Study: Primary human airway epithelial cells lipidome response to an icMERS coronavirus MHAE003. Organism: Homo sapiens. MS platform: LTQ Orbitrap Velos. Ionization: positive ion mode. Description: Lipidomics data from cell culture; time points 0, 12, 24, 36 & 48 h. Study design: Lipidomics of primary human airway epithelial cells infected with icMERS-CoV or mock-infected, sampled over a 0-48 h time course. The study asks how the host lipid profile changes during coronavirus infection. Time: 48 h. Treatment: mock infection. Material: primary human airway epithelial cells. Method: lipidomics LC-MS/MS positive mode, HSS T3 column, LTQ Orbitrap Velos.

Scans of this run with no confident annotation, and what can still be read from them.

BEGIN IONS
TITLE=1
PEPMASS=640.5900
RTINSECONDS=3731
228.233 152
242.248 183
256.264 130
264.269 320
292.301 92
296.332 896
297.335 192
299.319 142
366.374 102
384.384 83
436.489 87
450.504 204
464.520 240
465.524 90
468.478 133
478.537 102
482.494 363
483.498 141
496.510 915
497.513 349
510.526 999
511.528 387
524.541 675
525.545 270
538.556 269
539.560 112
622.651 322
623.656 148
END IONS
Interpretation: Precursor loses C6H10O5 to 478.537. Formula candidates: C39H78NO5+ (82% of fragment height). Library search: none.

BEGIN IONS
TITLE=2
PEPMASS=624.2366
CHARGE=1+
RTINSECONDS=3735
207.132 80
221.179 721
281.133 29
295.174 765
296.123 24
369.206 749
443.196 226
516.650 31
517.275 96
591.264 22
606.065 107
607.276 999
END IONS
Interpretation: Reads as siloxane background ion. This scan alone may not settle the call. Estimated probability 0.93.

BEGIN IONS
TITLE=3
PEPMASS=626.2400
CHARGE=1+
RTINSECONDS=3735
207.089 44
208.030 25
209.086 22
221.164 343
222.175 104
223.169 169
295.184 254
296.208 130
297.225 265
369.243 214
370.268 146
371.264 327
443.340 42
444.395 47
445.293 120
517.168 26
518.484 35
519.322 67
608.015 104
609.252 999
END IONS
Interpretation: Reads as siloxane background ion. This scan alone may not settle the call. Estimated probability 0.93.

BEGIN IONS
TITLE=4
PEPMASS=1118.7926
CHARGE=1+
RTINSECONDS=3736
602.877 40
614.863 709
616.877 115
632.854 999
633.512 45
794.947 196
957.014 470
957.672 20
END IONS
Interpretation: Ion formula C60H112NO17+; adduct and structure open. This scan alone may not settle the call. Some main peaks are unassigned, so the spectrum may be mixed.

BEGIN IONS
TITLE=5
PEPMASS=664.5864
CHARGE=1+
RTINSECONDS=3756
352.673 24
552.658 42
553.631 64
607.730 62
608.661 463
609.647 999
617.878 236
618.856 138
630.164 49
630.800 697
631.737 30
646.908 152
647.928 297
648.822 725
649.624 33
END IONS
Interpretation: Ion formula probably C41H78NO5+. This scan alone may not settle the call. Some main peaks are unassigned, so the spectrum may be mixed.

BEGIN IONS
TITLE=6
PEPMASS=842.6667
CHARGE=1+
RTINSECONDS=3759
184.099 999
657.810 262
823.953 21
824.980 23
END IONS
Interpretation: Ion formula probably C48H93NO8P+. This scan alone may not settle the call. Some main peaks are unassigned, so the spectrum may be mixed.

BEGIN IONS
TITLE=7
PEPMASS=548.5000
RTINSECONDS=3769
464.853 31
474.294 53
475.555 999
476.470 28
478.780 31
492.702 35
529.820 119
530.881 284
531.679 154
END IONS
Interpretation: Ion formula probably C35H66NO3+. This scan alone may not settle the call. Some main peaks are unassigned, so the spectrum may be mixed.

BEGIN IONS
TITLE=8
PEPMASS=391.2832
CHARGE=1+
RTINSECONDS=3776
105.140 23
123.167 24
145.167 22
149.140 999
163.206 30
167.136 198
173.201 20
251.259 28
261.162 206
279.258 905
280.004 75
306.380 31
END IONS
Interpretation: Ion formula C24H39O4+; adduct and structure open. This scan alone may not settle the call. Some main peaks are unassigned, so the spectrum may be mixed.

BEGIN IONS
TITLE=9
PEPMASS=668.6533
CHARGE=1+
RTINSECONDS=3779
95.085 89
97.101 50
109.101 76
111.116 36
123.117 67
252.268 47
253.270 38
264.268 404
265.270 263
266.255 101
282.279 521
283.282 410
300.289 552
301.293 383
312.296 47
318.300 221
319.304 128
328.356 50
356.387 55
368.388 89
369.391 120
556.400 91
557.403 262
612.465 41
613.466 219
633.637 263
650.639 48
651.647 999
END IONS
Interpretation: Ion formula C42H86NO4+; adduct and structure open.

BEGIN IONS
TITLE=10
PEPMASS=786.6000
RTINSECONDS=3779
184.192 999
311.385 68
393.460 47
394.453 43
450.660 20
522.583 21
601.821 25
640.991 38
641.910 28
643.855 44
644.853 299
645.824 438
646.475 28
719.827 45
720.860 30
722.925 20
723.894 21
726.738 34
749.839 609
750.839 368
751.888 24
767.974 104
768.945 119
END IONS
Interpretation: Ion formula probably C44H85NO8P+. This scan alone may not settle the call. Some main peaks are unassigned, so the spectrum may be mixed.

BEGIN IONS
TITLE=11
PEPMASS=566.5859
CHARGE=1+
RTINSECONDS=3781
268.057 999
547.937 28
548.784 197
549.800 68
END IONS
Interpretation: Ion formula probably C37H76NO2+. Some main peaks are unassigned, so the spectrum may be mixed.

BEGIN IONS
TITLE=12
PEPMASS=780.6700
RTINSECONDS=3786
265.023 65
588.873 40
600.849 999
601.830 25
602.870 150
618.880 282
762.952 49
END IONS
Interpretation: Ion formula C47H90NO7+; adduct and structure open. This scan alone may not settle the call. Some main peaks are unassigned, so the spectrum may be mixed.

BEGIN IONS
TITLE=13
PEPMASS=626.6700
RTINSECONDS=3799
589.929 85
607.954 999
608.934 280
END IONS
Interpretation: Ion formula probably C41H86NO2+. What was isolated is the M+2 isotope of that ion.

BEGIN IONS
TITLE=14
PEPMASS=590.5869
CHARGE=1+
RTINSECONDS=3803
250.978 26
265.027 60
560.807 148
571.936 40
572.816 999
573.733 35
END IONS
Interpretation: Ion formula C39H76NO2+; adduct and structure open. This scan alone may not settle the call. Some main peaks are unassigned, so the spectrum may be mixed.

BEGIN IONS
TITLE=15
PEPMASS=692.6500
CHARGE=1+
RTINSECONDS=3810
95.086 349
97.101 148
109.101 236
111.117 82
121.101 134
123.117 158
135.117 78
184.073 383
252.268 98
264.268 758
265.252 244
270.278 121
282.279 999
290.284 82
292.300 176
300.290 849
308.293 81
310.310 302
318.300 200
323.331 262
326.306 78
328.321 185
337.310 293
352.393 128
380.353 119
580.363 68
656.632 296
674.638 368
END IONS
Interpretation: Precursor loses H2O to 674.638, 2 H2O to 656.632. By mass alone: 123.117 C9H15+, 109.101 C8H13+, 95.086 C7H11+. Formula candidates: C44H86NO4+ (94% of fragment height). If right, neutral C44H85NO4, [M+H]+. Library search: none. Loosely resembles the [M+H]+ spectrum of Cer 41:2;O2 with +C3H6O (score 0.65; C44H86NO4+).

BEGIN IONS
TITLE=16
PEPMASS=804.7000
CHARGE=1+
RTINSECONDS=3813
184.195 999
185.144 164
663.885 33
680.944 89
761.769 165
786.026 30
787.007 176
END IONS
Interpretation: Ion formula probably C46H96N2O6P+. What was isolated is the M+1 isotope of that ion.

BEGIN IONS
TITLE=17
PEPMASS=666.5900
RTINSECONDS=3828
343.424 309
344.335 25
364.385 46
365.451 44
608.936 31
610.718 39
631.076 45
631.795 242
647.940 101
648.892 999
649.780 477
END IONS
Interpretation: Reads as inorganic or metal-containing ion. Estimated probability 0.80.

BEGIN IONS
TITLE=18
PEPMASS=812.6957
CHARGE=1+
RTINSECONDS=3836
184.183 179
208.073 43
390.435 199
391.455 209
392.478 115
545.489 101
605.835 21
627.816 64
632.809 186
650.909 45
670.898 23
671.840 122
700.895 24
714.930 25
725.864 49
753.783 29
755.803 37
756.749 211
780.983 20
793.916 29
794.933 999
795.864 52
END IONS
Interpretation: Ion formula probably C48H94NO8+. Another ion of the same compound would help confirm this. Some main peaks are unassigned, so the spectrum may be mixed.

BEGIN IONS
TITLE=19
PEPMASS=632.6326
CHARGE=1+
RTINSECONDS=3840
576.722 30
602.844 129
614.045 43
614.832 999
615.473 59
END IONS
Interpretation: Ion formula C42H82NO2+; adduct and structure open. This scan alone may not settle the call. Some main peaks are unassigned, so the spectrum may be mixed.
